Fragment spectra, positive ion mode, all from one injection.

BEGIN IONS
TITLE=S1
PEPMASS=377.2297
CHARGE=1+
359.219 1 C20H32NaO4+ loss of H2O
363.127 1
377.230 100 C20H34NaO5+ precursor
END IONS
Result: Composition C20H34NaO5+; not identified further. A better scan would help confirm this. (p = 0.97). Elutes at 12.1 min. CE 32.

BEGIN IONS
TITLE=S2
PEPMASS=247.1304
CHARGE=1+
67.054 24 C5H7+
79.054 30 C6H7+
81.070 25 C6H9+
91.054 23 C7H7+
93.070 43 C7H9+
95.085 21 C7H11+
105.070 22
107.086 30
117.070 21
121.101 81
131.086 48
133.101 38
135.081 21
135.117 32
145.102 47
149.096 43
159.117 34
163.113 35
163.149 40
173.132 33
229.196 100
247.132 39 C11H15N6O+ precursor
END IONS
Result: Ion formula probably C11H15N6O+. This spectrum alone may not be enough to confirm it. (p = 0.79) The spectrum may be mixed. Elutes at 12.2 min. CE 32.
Structure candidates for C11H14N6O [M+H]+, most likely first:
- Nc1nc(N)c2ncn(C3C=CC(CO)C3)c2n1 (0.43)
- C=C1C(CO)C1Cn1cnc2c(N)nc(N)nc21 (0.04)
- not listed (0.53)

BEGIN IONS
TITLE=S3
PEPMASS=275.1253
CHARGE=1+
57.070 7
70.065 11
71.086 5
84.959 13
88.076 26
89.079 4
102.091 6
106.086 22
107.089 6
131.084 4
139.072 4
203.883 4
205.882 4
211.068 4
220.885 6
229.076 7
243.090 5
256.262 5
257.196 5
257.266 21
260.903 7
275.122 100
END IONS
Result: By mass alone: 106.086 C4H12NO2+, 102.091 C5H12NO+, 88.076 C4H10NO+, 71.086 C5H11+, 70.065 C4H8N+, 57.070 C4H9+. Often a marker: 70.065 (proline immonium); isomers are possible. Elutes at 12.1 min. CE 32.

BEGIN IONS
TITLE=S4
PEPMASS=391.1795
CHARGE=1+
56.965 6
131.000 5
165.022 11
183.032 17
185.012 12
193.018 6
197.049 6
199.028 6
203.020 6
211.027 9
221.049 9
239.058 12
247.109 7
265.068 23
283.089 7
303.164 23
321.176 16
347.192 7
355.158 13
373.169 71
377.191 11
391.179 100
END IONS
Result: Likely metal adduct ion. (p = 0.56) The spectrum may be mixed. Elutes at 12.2 min. CE 32.

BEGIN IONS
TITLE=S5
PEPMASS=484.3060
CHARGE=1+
71.086 1 C5H11+
86.096 3 C5H12N+
91.054 1 C7H7+
99.080 1 C6H11O+
105.070 2 C8H9+
120.081 4 C8H10N+
121.067 1
121.084 1
132.102 4 C6H14NO2+
159.117 1 C12H15+
187.848 1
210.130 1
236.163 1
256.131 1
272.946 1
324.196 3 C21H26NO2+
338.212 4 C22H28NO2+
384.215 7
420.292 2 C28H38NO2+ loss of CH2O2 + H2O
438.299 13
466.296 3 C29H40NO4+ loss of H2O
484.305 100 C29H42NO5+ precursor
END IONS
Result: Ion C29H42NO5+, likely [M+H]+ of C29H41NO5; structure open. (p = 0.87). Elutes at 12.2 min. CE 32.

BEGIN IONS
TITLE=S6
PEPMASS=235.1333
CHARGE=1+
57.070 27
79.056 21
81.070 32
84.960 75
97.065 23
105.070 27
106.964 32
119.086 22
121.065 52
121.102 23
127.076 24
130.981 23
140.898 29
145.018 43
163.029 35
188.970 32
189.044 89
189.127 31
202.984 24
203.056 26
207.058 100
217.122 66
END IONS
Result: Composition C14H19O3+; not identified further. A better scan would help confirm this. The spectrum may be mixed. Elutes at 12.1 min. CE 32.

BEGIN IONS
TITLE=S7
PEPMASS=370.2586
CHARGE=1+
117.071 11 C9H9+
131.085 17 C10H11+
133.101 13 C10H13+
171.118 13 C13H15+
201.128 15 C14H17O+
215.143 17
227.180 13 C17H23+
229.196 10 C17H25+
245.190 26 C17H25O+
247.207 15
255.173 11
257.192 11
263.195 16
265.217 15 C17H29O2+
271.205 16 C19H27O+ loss of CH9NO4
273.186 16 C18H25O2+ loss of C2H11NO3
281.189 37
289.217 13 C19H29O2+ loss of CH7NO3
291.194 12
299.201 100 C20H27O2+ loss of H9NO3
317.211 66 C20H29O3+ loss of 2 H2O + NH3
335.224 12
END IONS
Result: Likely Prostaglandin E2, CCCCCC(O)C=CC1C(O)CC(=O)C1CC=CCCCC(=O)O or a close isomer (C20H32O5, [M+NH4]+). Class: Fatty Acyls. (p = 0.83). Elutes at 12.2 min. CE 32.
Structure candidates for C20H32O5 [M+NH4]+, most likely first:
- Prostaglandin E2, CCCCCC(O)C=CC1C(O)CC(=O)C1CC=CCCCC(=O)O (0.48)
- CCCCCC=CCC1C(=O)CC(O)C1C=CC(O)CCCC(=O)O (0.09)
- not listed (0.43)

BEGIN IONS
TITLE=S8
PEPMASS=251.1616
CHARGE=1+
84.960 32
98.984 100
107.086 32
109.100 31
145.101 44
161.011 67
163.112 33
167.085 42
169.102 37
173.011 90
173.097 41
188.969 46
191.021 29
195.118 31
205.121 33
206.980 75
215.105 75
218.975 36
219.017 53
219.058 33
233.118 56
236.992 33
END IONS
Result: Composition C13H24NaO3+; not identified further. Another ion of the same compound would help confirm this. The spectrum may be mixed. Elutes at 12.2 min. CE 32.

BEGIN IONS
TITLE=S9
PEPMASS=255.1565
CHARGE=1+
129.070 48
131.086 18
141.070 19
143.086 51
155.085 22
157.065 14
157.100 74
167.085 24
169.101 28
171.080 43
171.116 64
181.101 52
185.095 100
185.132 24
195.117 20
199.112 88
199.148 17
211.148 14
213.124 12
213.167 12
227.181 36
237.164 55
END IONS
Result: No confident match or formula. The spectrum may be mixed. Elutes at 12.2 min. CE 32.

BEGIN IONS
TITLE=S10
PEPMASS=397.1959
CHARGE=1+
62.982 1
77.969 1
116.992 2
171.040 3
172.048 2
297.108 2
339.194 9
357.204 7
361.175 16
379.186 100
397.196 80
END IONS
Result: Losses from the precursor: H2O to 379.186, 2 H2O to 361.175. Elutes at 12.2 min. CE 32.

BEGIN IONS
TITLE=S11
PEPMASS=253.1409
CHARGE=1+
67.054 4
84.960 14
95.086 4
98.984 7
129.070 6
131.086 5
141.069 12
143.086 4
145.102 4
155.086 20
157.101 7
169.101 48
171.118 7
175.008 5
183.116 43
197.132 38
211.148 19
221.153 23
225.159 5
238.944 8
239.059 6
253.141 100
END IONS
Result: Ion formula probably C12H22NaO4+. This spectrum alone may not be enough to confirm it. Elutes at 12.2 min. CE 32.

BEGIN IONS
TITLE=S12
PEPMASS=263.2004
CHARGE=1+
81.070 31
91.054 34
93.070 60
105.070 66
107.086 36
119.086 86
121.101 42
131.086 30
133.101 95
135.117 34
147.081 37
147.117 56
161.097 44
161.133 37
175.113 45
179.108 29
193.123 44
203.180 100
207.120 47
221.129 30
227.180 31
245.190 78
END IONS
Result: Tentative formulas, best first: C17H27O2+, score 0.95. If C17H27O2+: assigned ions: 245.190 C17H25O+, 227.180 C17H23+, 203.180 C15H23+, 193.123 C12H17O2+, 179.108 C11H15O2+, 175.113 C12H15O+, 161.133 C12H17+, 161.097 C11H13O+, 147.117 C11H15+, 147.081 C10H11O+, 135.117 C10H15+, 133.101 C10H13+, 131.086 C10H11+, 121.101 C9H13+, 119.086 C9H11+, 107.086 C8H11+, 105.070 C8H9+, 93.070 C7H9+, 91.054 C7H7+, 81.070 C6H9+. Losses from the precursor: H2O to 245.190, 2 H2O to 227.180, C2H4O2 to 203.180. Elutes at 12.2 min. CE 32.

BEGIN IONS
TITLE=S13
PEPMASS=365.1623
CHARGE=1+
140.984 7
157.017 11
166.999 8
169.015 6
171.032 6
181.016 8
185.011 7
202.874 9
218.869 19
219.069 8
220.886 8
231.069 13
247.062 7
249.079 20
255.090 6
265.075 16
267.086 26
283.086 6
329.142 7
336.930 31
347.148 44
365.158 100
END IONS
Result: Likely metal adduct ion. (p = 0.56). Elutes at 12.1 min. CE 32.

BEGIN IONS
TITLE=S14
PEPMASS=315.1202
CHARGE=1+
81.070 2 C6H9+
93.070 2 C7H9+
117.070 3 C9H9+
129.070 3 C10H9+
131.085 3 C10H11+
143.086 2 C11H11+
145.102 2 C11H13+
157.101 2 C12H13+
159.080 4 C11H11O+
159.115 2
185.096 3 C13H13O+
185.132 3 C14H17+
199.112 2 C14H15O+
201.128 2 C14H17O+
213.128 2 C15H17O+
245.078 9 C12H14NaO4+ loss of C4H6O
269.193 2
279.175 2
287.202 2
297.186 9
301.058 5
315.120 100 C16H20NaO5+ precursor
END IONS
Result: Ion C16H20NaO5+, likely [M+Na]+ of C16H20O5; structure open. A better scan would help confirm this. (p = 0.78). Elutes at 12.1 min. CE 32.

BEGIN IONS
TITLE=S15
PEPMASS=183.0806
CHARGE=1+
53.039 2
98.984 3
103.949 1
105.034 100 C7H5O+ benzoyl
127.016 1
183.080 33 C13H11O+ precursor
END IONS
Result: Likely Benzophenone, O=C(c1ccccc1)c1ccccc1 (C13H10O, [M+H]+). Class: Benzene and substituted derivatives. (p = 0.82). Elutes at 12.1 min. CE 32.
Structure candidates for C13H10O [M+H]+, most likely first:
- Benzophenone, O=C(c1ccccc1)c1ccccc1 (0.82)
- 1-phenylhepta-3,5-diyn-1-one, CC#CC#CCC(=O)c1ccccc1 (0.04)
- not listed (0.14)

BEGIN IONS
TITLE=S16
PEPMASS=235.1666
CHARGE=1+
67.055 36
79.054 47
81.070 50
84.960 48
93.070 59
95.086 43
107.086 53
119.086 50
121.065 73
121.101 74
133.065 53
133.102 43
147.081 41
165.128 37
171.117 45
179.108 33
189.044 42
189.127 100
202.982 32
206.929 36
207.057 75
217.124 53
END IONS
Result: By mass alone: 165.128 C11H17O+, 95.086 C7H11+, 81.070 C6H9+, 67.055 C5H7+. The spectrum may be mixed. Elutes at 12.1 min. CE 32.

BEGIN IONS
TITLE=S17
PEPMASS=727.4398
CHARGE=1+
339.181 2
357.194 7
375.214 100 C20H32NaO5+
691.414 2
END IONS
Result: Ion formula probably C40H64NaO10+. A better scan would help confirm this. (p = 0.79). Elutes at 12.2 min. CE 32.

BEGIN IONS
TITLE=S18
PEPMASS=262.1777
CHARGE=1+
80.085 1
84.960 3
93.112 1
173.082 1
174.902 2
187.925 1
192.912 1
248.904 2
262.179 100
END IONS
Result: Likely inorganic or metal-containing ion. A better scan would help confirm this. (p = 0.78). Elutes at 12.2 min. CE 32.

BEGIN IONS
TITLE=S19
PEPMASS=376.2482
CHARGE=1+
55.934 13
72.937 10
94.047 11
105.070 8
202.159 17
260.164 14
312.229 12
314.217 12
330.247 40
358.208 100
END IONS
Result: Ion formula probably C22H34NO4+. The spectrum may be mixed. Elutes at 12.1 min. CE 32.

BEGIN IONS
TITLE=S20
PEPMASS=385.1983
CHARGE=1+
80.948 7
283.130 20 C16H20NaO3+
353.079 9
353.172 100 C20H26NaO4+ loss of CH4O
385.200 86 C21H30NaO5+ precursor
END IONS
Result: Ion formula probably C21H30NaO5+. (p = 0.76). Elutes at 12.1 min. CE 32.
Structure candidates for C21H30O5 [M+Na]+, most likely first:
- Eurotiumide G, CCCCCC1OC(OC)c2c3c(cc(O)c2C1OC)C=CC(C)(C)O3 (0.15)
- not listed (0.85)

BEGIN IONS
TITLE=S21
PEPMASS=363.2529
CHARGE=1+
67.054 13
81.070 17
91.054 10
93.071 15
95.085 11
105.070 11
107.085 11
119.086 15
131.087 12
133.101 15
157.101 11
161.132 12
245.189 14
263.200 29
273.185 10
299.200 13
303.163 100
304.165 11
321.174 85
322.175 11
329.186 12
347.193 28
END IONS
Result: Composition C22H35O4+; not identified further. Elutes at 12.2 min. CE 32.

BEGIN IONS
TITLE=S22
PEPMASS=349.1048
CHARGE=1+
91.054 3 C7H7+
137.046 3
279.062 12 C15H12NaO4+ loss of C4H6O
331.192 3
349.104 100 C19H18NaO5+ precursor
END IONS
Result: Ion C19H18NaO5+, likely [M+Na]+ of C19H18O5; structure open. (p = 0.73). Elutes at 12.1 min. CE 32.
Structure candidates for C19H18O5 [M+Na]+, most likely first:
- Cc1ccc(C=C2Oc3c(ccc(OC(=O)C(C)C)c3C)C2=O)o1 (0.21)
- Cc1cc2oc(-c3ccco3)c(OC(=O)C(C)C)c(=O)c2cc1C (0.05)
- COc1ccc2c(c1)c(=O)oc1c(C)c(OC(C)C(C)=O)ccc12 (0.04)
- Cc1c(-c2cc3ccccc3o2)oc(=O)c(C)c1OC(=O)C(C)C (0.04)
- Cc1ccc(C=C2Oc3cc(OC(=O)C(C)C)cc(C)c3C2=O)o1 (0.04)
- not listed (0.62)

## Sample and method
Instrument: Thermo Q Exactive HF-X Orbitrap
Run type: pooled QC
Sample metadata: material: Seminal plasma; chromatography: Reversed phase; Acquity UPLC HSS T3 C18 (100 x 2.1mm, 1.8um)
Study: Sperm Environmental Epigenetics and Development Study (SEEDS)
